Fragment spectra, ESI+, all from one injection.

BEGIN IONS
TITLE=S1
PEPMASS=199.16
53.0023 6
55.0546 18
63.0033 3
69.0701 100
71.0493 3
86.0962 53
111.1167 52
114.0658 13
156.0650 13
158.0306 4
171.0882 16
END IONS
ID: No annotation. RT 9.0 min.

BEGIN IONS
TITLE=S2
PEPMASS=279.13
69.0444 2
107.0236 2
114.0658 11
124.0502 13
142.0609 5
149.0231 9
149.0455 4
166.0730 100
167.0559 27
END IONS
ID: By mass alone: 114.0658 C4H8N3O+. RT 9.0 min.

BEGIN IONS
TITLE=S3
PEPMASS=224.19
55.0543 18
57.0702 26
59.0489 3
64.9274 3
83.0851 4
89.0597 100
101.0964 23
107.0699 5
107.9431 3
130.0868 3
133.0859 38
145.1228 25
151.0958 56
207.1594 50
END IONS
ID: Unknown. RT 9.0 min.

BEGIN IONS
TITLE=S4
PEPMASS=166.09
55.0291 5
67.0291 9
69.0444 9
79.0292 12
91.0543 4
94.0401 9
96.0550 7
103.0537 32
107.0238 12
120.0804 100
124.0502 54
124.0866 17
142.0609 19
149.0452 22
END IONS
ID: Unknown. RT 9.0 min.

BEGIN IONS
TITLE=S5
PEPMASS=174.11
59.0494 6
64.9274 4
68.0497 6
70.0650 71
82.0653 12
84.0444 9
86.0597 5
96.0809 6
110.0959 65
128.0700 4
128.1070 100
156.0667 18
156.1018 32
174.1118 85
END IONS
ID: No confident match or formula. RT 9.0 min.

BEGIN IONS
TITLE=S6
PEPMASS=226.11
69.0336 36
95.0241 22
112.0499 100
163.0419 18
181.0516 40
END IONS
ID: No annotation. RT 9.1 min.

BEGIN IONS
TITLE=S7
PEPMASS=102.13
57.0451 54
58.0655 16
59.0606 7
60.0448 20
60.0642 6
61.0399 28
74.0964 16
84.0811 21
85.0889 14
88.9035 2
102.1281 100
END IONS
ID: By mass alone: 58.0655 C3H8N+. RT 9.1 min.

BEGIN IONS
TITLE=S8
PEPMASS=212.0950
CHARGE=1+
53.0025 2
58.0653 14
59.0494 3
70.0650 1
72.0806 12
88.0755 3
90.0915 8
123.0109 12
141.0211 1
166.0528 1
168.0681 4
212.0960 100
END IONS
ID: By mass alone: 90.0915 C4H12NO+, 88.0755 C4H10NO+, 72.0806 C4H10N+, 70.0650 C4H8N+, 59.0494 C3H7O+, 58.0653 C3H8N+. RT 9.1 min.

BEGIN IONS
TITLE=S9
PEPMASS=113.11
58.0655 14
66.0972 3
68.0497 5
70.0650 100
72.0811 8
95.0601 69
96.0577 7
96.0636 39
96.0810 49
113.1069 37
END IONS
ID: Unassigned. RT 9.1 min.

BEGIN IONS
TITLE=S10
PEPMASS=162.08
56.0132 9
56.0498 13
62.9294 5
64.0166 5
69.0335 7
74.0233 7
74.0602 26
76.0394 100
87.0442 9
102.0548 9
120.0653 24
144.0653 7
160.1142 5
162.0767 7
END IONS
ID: By mass alone: 56.0498 C3H6N+. RT 9.1 min.

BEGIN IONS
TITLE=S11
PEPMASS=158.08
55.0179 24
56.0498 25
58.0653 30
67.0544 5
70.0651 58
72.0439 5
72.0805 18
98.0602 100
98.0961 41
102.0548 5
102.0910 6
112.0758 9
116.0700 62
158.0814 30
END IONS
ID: By mass alone: 112.0758 C6H10NO+, 102.0910 C5H12NO+, 98.0961 C6H12N+, 98.0602 C5H8NO+, 72.0805 C4H10N+, 72.0439 C3H6NO+, 70.0651 C4H8N+, 67.0544 C5H7+, 58.0653 C3H8N+, 56.0498 C3H6N+, 55.0179 C3H3O+. Often a marker: 70.0651 (proline immonium); isomers are possible. RT 9.1 min.

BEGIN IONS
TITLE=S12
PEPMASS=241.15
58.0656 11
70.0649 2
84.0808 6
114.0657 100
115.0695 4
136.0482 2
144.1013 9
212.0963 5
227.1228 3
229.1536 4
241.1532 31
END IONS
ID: By mass alone: 84.0808 C5H10N+, 58.0656 C3H8N+. RT 9.1 min.

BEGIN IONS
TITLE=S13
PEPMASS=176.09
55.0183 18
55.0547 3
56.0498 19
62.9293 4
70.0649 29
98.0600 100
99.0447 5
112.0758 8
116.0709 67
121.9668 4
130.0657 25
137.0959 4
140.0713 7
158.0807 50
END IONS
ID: By mass alone: 158.0807 C7H12NO3+, 112.0758 C6H10NO+, 98.0600 C5H8NO+, 70.0649 C4H8N+. Often a marker: 70.0649 (proline immonium); isomers are possible. RT 9.1 min.

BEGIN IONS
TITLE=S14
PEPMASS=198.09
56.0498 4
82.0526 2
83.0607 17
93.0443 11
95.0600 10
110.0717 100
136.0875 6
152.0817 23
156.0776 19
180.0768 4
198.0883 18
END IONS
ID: Not annotated. RT 9.1 min.

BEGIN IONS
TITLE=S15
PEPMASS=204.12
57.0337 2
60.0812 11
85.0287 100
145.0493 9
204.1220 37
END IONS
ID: By mass alone: 60.0812 C3H10N+. RT 9.1 min.

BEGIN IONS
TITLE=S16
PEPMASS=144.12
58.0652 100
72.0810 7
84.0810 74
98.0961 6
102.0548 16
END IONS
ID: Unknown. RT 9.1 min.

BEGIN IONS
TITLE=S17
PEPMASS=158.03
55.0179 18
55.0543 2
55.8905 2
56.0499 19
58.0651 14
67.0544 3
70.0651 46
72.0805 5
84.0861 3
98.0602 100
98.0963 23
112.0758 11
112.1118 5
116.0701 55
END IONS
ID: Not annotated. RT 9.1 min.

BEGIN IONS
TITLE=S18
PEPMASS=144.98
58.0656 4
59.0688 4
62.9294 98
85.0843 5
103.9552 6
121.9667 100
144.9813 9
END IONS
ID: Reads as inorganic or metal-containing ion. Estimated probability 0.80. RT 9.1 min.

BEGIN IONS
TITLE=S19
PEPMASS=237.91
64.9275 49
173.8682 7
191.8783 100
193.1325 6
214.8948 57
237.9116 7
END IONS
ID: Reads as inorganic or metal-containing ion. Estimated probability 0.80. RT 9.1 min.

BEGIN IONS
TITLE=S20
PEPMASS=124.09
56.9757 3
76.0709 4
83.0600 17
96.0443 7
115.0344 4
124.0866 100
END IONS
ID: No annotation. RT 9.1 min.

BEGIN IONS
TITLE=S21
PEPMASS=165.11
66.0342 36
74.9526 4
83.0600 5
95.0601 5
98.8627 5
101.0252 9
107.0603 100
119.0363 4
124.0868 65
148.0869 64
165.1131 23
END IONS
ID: By mass alone: 83.0600 C4H7N2+. RT 9.2 min.

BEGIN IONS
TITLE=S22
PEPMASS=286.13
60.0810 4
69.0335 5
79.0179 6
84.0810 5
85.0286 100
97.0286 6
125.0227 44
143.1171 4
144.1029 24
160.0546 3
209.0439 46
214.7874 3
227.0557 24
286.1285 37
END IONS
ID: By mass alone: 97.0286 C5H5O2+, 85.0286 C4H5O2+, 84.0810 C5H10N+, 79.0179 C5H3O+, 69.0335 C4H5O+. Often a marker: 85.0286 (the acylcarnitine marker); isomers are possible. RT 9.2 min.

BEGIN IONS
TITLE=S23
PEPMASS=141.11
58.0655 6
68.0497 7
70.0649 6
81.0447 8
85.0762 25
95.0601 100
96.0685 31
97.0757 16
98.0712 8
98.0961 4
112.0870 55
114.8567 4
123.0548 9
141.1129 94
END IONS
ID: By mass alone: 58.0655 C3H8N+. RT 9.2 min.

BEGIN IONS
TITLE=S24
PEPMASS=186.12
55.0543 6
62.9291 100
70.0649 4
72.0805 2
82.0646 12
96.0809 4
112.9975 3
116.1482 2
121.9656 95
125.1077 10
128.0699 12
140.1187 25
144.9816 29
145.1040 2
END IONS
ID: By mass alone: 125.1077 C7H13N2+. RT 9.2 min.

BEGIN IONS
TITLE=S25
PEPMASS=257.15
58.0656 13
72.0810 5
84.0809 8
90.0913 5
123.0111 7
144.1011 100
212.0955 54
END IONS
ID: By mass alone: 90.0913 C4H12NO+, 84.0809 C5H10N+, 72.0810 C4H10N+, 58.0656 C3H8N+. RT 9.2 min.

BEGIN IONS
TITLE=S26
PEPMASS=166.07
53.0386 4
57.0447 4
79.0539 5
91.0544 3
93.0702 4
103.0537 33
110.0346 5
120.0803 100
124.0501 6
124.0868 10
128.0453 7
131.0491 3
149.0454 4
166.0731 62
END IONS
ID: By mass alone: 124.0501 C5H6N3O+. RT 9.2 min.

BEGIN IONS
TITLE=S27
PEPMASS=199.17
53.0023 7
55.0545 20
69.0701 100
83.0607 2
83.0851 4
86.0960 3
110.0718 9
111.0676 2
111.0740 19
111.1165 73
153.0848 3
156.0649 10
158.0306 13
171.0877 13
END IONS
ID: By mass alone: 111.1165 C8H15+, 69.0701 C5H9+, 55.0545 C4H7+. RT 9.2 min.

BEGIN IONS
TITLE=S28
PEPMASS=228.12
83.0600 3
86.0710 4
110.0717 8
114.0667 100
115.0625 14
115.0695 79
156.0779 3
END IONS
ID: Not annotated. RT 9.2 min.

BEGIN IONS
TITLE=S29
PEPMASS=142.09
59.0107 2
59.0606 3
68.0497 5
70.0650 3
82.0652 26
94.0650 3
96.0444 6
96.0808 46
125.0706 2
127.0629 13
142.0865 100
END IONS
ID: No confident match or formula. RT 9.2 min.

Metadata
Source: Homo sapiens
MS platform: Q Exactive
Method: pHILIC, Q Exactive, positive mode MS/MS
Smoking: NonSmoker
Clinical group: resistant hypertension patients
Extract: chloroform/methanol/water (1:3:1)
Material: urine
Data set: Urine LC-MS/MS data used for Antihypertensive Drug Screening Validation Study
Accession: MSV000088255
